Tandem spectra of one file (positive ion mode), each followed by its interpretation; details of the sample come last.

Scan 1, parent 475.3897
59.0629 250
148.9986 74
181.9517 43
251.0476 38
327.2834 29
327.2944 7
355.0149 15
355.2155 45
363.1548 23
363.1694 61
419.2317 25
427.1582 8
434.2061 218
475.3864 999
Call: Composition C29H51N2O3+; not identified further. This ion alone may not settle the call. Eluted at 188 s.

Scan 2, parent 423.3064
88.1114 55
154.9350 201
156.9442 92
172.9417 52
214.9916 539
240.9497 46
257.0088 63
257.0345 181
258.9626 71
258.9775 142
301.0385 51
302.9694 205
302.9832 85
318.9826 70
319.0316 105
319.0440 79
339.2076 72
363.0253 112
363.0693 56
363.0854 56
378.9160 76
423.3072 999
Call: Tentative composition C23H44NaO5+. This ion alone may not settle the call. Some main peaks are unassigned, so the spectrum may be mixed. Eluted at 220 s.

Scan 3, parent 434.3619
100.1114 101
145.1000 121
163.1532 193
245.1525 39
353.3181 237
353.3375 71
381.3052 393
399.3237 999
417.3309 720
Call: Likely formula C27H44O3 ([M+NH4]+, ion C27H48NO3+). Eluted at 191 s.

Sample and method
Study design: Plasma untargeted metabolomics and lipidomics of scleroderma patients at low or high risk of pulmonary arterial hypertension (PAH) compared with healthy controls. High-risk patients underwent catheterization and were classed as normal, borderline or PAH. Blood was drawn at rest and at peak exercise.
Material: lipid standards
Run type: standard
Method: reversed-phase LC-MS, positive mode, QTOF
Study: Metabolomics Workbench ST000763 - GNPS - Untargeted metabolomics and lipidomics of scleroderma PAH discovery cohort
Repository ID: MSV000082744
